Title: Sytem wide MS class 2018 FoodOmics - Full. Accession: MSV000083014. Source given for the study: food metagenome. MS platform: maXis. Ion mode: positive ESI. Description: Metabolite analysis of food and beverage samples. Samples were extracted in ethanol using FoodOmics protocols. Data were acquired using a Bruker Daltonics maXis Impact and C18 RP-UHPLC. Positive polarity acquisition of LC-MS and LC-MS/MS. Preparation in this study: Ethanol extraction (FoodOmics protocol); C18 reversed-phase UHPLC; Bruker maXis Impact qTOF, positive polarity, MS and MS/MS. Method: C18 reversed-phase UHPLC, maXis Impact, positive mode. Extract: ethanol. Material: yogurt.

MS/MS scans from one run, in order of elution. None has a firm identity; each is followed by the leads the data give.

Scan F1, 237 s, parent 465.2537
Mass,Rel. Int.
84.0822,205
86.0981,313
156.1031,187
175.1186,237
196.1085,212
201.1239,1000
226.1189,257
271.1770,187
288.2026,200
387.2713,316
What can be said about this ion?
Low-mass fragments fit 156.1031 C8H14NO2+.

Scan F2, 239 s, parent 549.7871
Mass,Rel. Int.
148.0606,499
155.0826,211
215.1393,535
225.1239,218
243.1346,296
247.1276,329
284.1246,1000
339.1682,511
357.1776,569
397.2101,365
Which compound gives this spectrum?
No annotation.

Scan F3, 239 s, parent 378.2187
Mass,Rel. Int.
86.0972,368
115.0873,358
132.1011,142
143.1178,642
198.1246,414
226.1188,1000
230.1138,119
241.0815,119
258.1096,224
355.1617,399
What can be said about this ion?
Low-mass fragments fit 115.0873 C5H11N2O+, 86.0972 C5H12N+.

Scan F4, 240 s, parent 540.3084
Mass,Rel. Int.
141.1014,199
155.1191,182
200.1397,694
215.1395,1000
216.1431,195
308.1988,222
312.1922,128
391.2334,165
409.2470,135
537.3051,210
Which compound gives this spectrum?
Low-mass fragments fit 155.1191 C8H15N2O+.

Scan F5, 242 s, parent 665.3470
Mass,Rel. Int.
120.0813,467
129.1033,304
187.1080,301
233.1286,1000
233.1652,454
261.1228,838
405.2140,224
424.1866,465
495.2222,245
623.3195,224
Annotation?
Low-mass fragments fit 129.1033 C6H13N2O+, 120.0813 C8H10N+.

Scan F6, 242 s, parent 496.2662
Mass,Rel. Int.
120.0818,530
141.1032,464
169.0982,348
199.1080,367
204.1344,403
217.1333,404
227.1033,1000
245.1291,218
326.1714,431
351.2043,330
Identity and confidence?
Low-mass fragments fit 141.1032 C7H13N2O+, 120.0818 C8H10N+.

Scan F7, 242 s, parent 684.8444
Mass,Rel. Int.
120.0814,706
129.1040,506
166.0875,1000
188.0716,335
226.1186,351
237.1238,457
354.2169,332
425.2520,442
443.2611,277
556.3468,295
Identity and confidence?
Low-mass fragments fit 120.0814 C8H10N+.

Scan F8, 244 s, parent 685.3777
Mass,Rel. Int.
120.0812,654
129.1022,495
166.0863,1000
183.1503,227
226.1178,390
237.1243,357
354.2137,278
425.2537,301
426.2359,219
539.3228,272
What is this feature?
Neutral losses: C6H10O4 to 539.3228. Low-mass fragments fit 120.0812 C8H10N+.

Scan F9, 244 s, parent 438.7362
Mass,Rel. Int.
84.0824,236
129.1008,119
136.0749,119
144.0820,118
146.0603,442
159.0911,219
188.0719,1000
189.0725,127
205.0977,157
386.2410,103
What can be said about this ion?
Low-mass fragments fit 144.0820 C10H10N+.

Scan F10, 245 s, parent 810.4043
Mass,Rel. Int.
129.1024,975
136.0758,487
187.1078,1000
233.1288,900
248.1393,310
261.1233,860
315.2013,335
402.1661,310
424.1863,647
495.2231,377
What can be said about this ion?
Ion formula probably C40H56N7O11+.
Assigned peaks: 315.2013: C9H27N6O6+; 233.1288: C13H17N2O2+; 187.1078: C8H15N2O3+; 136.0758: C8H10NO+; 129.1024: C6H13N2O+

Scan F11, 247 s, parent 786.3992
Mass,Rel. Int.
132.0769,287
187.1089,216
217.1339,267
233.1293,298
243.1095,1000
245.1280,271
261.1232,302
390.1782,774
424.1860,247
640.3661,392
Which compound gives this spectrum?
Ion formula probably C36H57N7NaO11+. Another ion of the same compound would help confirm this.
Assigned peaks: 245.1280: C12H18N2NaO2+; 233.1293: C13H17N2O2+; 217.1339: C13H17N2O+; 187.1089: C8H15N2O3+; 132.0769: C4H10N3O2+

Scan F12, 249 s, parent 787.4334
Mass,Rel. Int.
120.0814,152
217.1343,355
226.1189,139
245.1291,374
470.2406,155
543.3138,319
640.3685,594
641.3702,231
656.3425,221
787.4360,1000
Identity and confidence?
Tentatively CC(C)CC(NC(=O)C(NC(=O)C(CO)NC(=O)C(CCC(N)=O)NC(=O)C1CCCN1C(=O)C1CCCN1C(=O)C(N)Cc1ccccc1)C(C)C)C(=O)O or a related isomer (C38H58N8O10, [M+H]+). Class: Polypeptides.
Assigned peaks: 787.4360: C38H59N8O10+ precursor; 640.3685: C29H50N7O9+ loss of C9H9NO; 245.1291: C14H17N2O2+; 226.1189: C10H16N3O3+; 217.1343: C13H17N2O+; 120.0814: C8H10N+
Ranked candidates for C38H58N8O10 [M+H]+: CC(C)CC(NC(=O)C(NC(=O)C(CO)NC(=O)C(CCC(N)=O)NC(=O)C1CCCN1C(=O)C1CCCN1C(=O)C(N)Cc1ccccc1)C(C)C)C(=O)O: 0.56; something else: 0.44

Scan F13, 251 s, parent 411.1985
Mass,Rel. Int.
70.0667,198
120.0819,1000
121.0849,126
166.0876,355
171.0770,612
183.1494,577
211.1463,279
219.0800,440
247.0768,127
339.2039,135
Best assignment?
Low-mass fragments fit 171.0770 C7H11N2O3+, 120.0819 C8H10N+. Candidate ion formulas, none certain: C17H35N2O5S2+ 0.08.

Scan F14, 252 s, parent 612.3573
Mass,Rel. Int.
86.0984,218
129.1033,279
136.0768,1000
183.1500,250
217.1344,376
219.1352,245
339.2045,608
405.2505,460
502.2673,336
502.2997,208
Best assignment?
Low-mass fragments fit 136.0768 C8H10NO+, 129.1033 C6H13N2O+.

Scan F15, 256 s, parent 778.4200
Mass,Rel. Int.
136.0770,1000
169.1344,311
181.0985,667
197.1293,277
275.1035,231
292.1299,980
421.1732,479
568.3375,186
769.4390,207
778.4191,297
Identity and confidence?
Low-mass fragments fit 136.0770 C8H10NO+.
